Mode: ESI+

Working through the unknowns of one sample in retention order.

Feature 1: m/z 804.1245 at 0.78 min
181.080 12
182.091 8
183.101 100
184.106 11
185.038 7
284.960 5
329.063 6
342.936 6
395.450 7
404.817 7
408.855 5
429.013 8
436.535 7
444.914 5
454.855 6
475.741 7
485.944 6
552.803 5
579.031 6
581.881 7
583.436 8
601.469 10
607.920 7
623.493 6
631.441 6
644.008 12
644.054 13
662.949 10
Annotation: Tentative composition C34H30NO22+. Estimated probability 0.55.
Peak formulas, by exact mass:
- 429.013 C12H13O17+
- 183.101 C10H15O3+

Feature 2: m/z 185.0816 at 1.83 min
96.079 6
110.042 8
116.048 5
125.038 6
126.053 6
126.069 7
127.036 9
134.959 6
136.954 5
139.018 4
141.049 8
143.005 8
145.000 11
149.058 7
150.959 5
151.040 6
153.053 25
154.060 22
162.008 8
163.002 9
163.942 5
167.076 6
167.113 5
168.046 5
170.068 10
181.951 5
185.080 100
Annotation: Ion formula C9H13O4+; adduct and structure open. A better scan would help confirm this.

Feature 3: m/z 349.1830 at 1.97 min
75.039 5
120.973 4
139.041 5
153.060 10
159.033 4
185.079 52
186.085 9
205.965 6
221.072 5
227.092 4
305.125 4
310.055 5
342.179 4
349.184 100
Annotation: Tentative composition C14H30NaO8+. Another ion of the same compound would help confirm this.

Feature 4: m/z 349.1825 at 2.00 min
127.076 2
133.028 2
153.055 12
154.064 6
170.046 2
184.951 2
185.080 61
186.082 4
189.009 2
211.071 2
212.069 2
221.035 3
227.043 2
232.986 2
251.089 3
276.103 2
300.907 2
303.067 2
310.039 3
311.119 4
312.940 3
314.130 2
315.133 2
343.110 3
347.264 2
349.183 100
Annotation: [M+Na]+ of C14H30O8; probably heptaethylene glycol, OCCOCCOCCOCCOCCOCCOCCO or a near isomer. Another ion of the same compound would help confirm this. Estimated probability 0.77.
Peak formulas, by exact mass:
- 349.183 C14H30NaO8+ (precursor)
- 185.080 C9H13O4+
- 153.055 C8H9O3+

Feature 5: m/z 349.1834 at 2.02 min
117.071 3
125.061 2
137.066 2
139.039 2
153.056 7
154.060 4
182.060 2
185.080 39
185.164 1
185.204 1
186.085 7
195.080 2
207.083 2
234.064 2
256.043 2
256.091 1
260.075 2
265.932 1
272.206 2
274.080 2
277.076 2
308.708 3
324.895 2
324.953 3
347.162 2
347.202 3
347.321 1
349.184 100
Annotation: [M+Na]+ of C14H30O8; probably heptaethylene glycol, OCCOCCOCCOCCOCCOCCOCCO or a near isomer. Another ion of the same compound would help confirm this. Estimated probability 0.77.
Peak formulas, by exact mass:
- 349.184 C14H30NaO8+ (precursor)
- 185.080 C9H13O4+
- 139.039 C7H7O3+
- 117.071 C9H9+

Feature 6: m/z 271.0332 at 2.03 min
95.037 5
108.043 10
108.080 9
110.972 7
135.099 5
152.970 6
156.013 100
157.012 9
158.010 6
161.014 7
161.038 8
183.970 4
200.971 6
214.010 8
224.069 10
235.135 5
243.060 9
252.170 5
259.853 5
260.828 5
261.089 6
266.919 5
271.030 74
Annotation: Ion formula C9H11N4O2S2+; adduct and structure open. A better scan would help confirm this.

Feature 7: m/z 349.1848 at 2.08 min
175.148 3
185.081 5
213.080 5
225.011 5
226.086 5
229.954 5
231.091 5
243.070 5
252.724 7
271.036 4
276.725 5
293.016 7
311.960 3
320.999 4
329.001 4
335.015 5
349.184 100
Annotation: Tentative composition C14H30NaO8+. Another ion of the same compound would help confirm this.

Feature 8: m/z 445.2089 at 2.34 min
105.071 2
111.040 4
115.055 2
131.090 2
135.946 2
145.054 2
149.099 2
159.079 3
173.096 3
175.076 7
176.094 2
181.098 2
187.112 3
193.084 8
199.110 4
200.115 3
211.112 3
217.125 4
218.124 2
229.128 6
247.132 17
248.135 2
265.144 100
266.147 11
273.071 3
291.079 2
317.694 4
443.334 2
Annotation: Likely formula C21H32O10 ([M+H]+, ion C21H33O10+). A better scan would help confirm this. Estimated probability 0.80.
Peak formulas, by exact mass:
- 265.144 C15H21O4+
- 247.132 C15H19O3+
- 175.076 C11H11O2+
Chance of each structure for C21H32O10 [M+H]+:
- dihydrophaseic acid 4-O-glucoside, CC(C=CC1(O)C2(C)COC1(C)CC(OC1OC(CO)C(O)C(O)C1O)C2)=CC(=O)O, p=0.17
- something else, p=0.83

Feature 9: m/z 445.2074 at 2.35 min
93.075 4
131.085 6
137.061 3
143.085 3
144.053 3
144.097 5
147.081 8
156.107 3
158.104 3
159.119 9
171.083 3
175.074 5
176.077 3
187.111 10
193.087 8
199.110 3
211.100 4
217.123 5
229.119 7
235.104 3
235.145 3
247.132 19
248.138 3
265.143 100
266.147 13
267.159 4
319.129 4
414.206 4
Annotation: [M+H]+ of C21H32O10; a weak lead is dihydrophaseic acid 4-O-glucoside, CC(C=CC1(O)C2(C)COC1(C)CC(OC1OC(CO)C(O)C(O)C1O)C2)=CC(=O)O or something close to it. Estimated probability 0.67.
Peak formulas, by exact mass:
- 265.143 C15H21O4+
- 247.132 C15H19O3+
- 217.123 C14H17O2+
- 187.111 C13H15O+
- 175.074 C11H11O2+
- 147.081 C10H11O+
- 131.085 C10H11+
Chance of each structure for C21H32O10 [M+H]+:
- dihydrophaseic acid 4-O-glucoside, CC(C=CC1(O)C2(C)COC1(C)CC(OC1OC(CO)C(O)C(O)C1O)C2)=CC(=O)O, p=0.67
- CC1C2(OC3OC(CO)C(O)C(O)C3O)CC34CC(=O)OC3(CC(O)C4C)C1(C)CO2, p=0.09
- something else, p=0.24

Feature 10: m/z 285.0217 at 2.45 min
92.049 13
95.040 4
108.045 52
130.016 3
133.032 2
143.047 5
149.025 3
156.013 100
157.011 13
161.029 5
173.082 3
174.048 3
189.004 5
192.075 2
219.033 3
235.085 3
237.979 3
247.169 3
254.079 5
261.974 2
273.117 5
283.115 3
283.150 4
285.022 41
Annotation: Ion formula C10H10ClN4O2S+; adduct and structure open. A better scan would help confirm this.

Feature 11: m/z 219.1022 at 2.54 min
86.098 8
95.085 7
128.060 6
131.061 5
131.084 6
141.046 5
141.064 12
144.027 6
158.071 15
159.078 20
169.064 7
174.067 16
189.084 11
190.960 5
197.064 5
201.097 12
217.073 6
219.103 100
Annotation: By mass alone: 95.085 C7H11+.

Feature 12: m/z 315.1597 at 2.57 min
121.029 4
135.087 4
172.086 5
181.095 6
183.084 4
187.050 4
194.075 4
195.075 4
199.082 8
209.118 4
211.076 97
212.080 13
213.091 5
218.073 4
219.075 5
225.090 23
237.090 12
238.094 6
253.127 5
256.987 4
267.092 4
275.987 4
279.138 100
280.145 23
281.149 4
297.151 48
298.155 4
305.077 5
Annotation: Tentative composition C19H23O4+. A better scan would help confirm this.

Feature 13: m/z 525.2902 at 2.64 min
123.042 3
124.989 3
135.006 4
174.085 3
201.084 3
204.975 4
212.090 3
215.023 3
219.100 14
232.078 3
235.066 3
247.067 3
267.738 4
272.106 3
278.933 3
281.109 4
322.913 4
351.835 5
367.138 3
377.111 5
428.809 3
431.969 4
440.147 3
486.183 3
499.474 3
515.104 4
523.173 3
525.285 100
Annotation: Tentative composition C22H46NaO12+. Another ion of the same compound would help confirm this.

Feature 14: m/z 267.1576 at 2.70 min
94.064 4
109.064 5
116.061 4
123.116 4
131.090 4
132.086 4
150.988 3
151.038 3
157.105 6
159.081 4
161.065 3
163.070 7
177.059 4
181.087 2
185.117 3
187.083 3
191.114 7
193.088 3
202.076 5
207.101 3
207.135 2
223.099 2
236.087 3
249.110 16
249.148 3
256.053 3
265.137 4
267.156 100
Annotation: Neutral losses: C2H4O2 to 207.135. By mass alone: 94.064 C6H8N+.

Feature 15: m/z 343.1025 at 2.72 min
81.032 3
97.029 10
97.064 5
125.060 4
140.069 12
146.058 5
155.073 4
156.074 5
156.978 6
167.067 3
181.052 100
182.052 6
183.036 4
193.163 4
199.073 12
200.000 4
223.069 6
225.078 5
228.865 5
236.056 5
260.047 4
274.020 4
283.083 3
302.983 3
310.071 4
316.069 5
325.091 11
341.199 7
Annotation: Ion formula C15H19O9+; adduct and structure open. A better scan would help confirm this. Much of the strong signal is not assigned to this ion.

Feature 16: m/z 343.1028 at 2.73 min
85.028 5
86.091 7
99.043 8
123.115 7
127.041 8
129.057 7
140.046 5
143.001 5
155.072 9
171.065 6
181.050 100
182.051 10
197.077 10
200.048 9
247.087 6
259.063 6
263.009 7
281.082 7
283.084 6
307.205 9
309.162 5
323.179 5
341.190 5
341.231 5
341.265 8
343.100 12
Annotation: Likely formula C15H18O9 ([M+H]+, ion C15H19O9+). Estimated probability 0.78.
Peak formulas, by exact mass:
- 343.100 C15H19O9+ (precursor)
- 181.050 C9H9O4+
- 171.065 C8H11O4+
- 85.028 C4H5O2+

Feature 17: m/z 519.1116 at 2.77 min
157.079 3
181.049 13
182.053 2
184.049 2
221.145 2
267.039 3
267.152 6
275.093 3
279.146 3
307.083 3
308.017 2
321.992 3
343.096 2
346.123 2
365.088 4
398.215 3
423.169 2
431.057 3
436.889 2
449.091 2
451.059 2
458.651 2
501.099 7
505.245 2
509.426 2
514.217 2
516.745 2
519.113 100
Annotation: Tentative composition C22H24NaO13+. A better scan would help confirm this.

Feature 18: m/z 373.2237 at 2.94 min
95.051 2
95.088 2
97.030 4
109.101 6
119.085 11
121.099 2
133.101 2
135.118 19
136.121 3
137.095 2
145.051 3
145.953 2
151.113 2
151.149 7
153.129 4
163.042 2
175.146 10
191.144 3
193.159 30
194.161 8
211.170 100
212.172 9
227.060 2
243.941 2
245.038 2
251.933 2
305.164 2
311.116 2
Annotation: Ion formula C19H33O7+; adduct and structure open. A better scan would help confirm this.

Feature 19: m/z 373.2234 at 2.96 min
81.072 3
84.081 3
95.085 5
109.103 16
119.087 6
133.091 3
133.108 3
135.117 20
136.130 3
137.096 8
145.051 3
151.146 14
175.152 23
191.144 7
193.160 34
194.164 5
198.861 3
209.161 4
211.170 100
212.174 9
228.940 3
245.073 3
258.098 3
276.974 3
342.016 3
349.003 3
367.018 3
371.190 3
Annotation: Ion formula C19H33O7+; adduct and structure open. A better scan would help confirm this.
